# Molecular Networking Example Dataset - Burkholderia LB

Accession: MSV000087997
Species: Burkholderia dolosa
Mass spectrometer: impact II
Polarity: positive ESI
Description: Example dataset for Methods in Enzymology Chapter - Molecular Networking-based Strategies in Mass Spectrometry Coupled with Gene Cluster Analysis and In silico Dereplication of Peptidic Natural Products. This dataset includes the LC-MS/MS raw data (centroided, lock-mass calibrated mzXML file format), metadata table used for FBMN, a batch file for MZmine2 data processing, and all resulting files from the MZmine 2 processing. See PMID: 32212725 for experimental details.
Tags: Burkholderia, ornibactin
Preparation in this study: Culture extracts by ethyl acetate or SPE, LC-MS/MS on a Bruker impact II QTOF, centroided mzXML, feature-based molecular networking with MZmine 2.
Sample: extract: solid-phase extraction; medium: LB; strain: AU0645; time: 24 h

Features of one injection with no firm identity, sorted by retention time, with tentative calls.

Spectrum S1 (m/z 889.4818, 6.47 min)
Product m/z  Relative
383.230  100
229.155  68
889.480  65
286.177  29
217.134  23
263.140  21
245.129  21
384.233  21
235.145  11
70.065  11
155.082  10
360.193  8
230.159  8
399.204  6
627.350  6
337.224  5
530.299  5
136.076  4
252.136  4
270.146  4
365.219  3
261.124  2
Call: [M+H]+ of C46H64N8O10; a weak lead is CCC(C)C(NC(=O)C1CCCN1C(=O)CNC(=O)C1CCCN1C(=O)C(Cc1ccccc1)NC(=O)C1CCCN1C(=O)C(Cc1ccc(O)cc1)NC(=O)C(N)C(C)C)C(=O)O or something close to it. Class: Carboxylic acids and derivatives. Estimated probability 0.51.
Chance of each structure for C46H64N8O10 [M+H]+: CCC(C)C(NC(=O)C1CCCN1C(=O)CNC(=O)C1CCCN1C(=O)C(Cc1ccccc1)NC(=O)C1CCCN1C(=O)C(Cc1ccc(O)cc1)NC(=O)C(N)C(C)C)C(=O)O: 0.38; other: 0.62
Peak formulas, by exact mass: m/z 889.480 precursor; m/z 263.140 C14H19N2O3+; m/z 235.145 C13H19N2O2+; m/z 229.155 C11H21N2O3+; m/z 217.134 C13H17N2O+; m/z 155.082 C7H11N2O2+; m/z 136.076 C8H10NO+; m/z 70.065 C4H8N+

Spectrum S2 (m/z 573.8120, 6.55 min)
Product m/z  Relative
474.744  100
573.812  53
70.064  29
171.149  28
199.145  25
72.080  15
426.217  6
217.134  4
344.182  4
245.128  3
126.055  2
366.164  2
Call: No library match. No formula scored well. Fragments with one fitting formula: 72.080 C4H10N+, 70.064 C4H8N+.

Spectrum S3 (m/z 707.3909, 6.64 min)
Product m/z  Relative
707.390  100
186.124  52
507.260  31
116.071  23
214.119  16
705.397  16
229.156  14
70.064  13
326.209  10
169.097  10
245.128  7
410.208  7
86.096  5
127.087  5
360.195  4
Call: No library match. No formula scored well. Fragments with one fitting formula: 116.071 C5H10NO2+, 86.096 C5H12N+, 70.064 C4H8N+.

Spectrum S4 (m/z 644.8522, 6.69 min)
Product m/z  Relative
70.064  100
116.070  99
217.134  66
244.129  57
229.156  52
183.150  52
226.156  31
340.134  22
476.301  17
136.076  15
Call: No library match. No formula scored well. Fragments with one fitting formula: 116.070 C5H10NO2+, 70.064 C4H8N+.

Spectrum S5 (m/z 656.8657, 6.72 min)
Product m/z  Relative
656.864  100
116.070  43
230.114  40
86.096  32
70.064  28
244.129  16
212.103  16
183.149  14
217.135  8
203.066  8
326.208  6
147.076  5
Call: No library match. No formula scored well. Fragments with one fitting formula: 116.070 C5H10NO2+, 86.096 C5H12N+, 70.064 C4H8N+.

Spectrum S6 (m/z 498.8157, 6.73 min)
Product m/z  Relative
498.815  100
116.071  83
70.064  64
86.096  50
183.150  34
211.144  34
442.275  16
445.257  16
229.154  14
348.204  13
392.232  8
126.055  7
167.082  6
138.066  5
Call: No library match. No formula scored well. Fragments with one fitting formula: 116.071 C5H10NO2+, 86.096 C5H12N+, 70.064 C4H8N+.

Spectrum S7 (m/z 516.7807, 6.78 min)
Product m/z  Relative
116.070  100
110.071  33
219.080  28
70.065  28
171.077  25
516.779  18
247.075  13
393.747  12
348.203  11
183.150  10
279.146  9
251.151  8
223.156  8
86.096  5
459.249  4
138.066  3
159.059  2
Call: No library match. No formula scored well. Fragments with one fitting formula: 116.070 C5H10NO2+, 86.096 C5H12N+, 70.065 C4H8N+.

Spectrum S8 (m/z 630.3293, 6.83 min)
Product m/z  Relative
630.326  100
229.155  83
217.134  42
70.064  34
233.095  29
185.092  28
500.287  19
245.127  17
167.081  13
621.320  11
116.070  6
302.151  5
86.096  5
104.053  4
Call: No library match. No formula scored well. Fragments with one fitting formula: 116.070 C5H10NO2+, 86.096 C5H12N+, 70.064 C4H8N+.

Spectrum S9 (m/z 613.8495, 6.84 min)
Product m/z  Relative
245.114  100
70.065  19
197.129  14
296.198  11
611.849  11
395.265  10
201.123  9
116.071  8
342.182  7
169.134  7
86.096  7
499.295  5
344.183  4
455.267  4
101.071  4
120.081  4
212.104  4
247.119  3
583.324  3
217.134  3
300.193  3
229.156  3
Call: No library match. No formula scored well. Fragments with one fitting formula: 116.071 C5H10NO2+, 86.096 C5H12N+, 70.065 C4H8N+.

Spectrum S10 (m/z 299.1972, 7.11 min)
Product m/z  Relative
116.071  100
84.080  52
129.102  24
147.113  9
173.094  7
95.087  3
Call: [M+H]+ of C15H26N2O4; probably 1-[2-(octanoylamino)acetyl]pyrrolidine-2-carboxylic acid, CCCCCCCC(=O)NCC(=O)N1CCCC1C(=O)O or a near isomer. Class: Carboxylic acids and derivatives. Estimated probability 0.74.
Chance of each structure for C15H26N2O4 [M+H]+: 1-[2-(octanoylamino)acetyl]pyrrolidine-2-carboxylic acid, CCCCCCCC(=O)NCC(=O)N1CCCC1C(=O)O: 0.74; other: 0.26
Peak formulas, by exact mass: m/z 147.113 C6H15N2O2+; m/z 129.102 C6H13N2O+; m/z 116.071 C5H10NO2+; m/z 84.080 C5H10N+

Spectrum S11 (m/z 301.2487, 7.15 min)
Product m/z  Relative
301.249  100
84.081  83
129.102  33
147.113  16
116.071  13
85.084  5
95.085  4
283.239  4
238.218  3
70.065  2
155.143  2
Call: [M+H]+ of C16H32N2O3; a weak lead is Lys-C10:0, CCCCCCCCCC(=O)NC(CCCCN)C(=O)O or something close to it. Estimated probability 0.70.
Chance of each structure for C16H32N2O3 [M+H]+: Lys-C10:0, CCCCCCCCCC(=O)NC(CCCCN)C(=O)O: 0.48; other: 0.52
Peak formulas, by exact mass: m/z 301.249 precursor; m/z 283.239 C16H31N2O2+; m/z 147.113 C6H15N2O2+; m/z 129.102 C6H13N2O+; m/z 116.071 C5H10NO2+; m/z 95.085 C7H11+; m/z 84.081 C5H10N+

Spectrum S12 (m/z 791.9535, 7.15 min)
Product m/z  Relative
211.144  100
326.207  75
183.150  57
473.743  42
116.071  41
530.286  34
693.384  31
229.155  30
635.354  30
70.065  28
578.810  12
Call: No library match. No formula scored well. Fragments with one fitting formula: 116.071 C5H10NO2+, 70.065 C4H8N+.

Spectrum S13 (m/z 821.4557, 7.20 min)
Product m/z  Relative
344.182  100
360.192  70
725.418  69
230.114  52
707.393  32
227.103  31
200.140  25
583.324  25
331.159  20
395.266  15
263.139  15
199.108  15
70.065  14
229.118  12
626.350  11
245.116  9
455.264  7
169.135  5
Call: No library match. No formula scored well. Fragments with one fitting formula: 169.135 C9H17N2O+, 70.065 C4H8N+.

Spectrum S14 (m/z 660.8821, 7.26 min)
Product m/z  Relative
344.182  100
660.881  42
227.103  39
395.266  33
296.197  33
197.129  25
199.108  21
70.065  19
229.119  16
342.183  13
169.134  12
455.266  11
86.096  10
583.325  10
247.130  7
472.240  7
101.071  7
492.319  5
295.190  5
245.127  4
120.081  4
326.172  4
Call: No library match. No formula scored well. Fragments with one fitting formula: 101.071 C4H9N2O+, 86.096 C5H12N+, 70.065 C4H8N+.

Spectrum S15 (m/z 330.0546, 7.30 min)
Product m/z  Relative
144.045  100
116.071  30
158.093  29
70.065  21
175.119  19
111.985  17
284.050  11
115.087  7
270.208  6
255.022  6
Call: [M+H]+ of C15H11N3O4S; best candidate, uncertain: Indolokine A3, O=C(O)CNC(=O)c1csc(C(=O)c2c[nH]c3ccccc23)n1. Class: Carboxylic acids and derivatives. Estimated probability 0.67.
Chance of each structure for C15H11N3O4S [M+H]+: Indolokine A3, O=C(O)CNC(=O)c1csc(C(=O)c2c[nH]c3ccccc23)n1: 0.67; other: 0.33
Peak formulas, by exact mass: m/z 284.050 C14H10N3O2S+; m/z 255.022 C13H7N2O2S+; m/z 144.045 C9H6NO+; m/z 111.985 C4H2NOS+
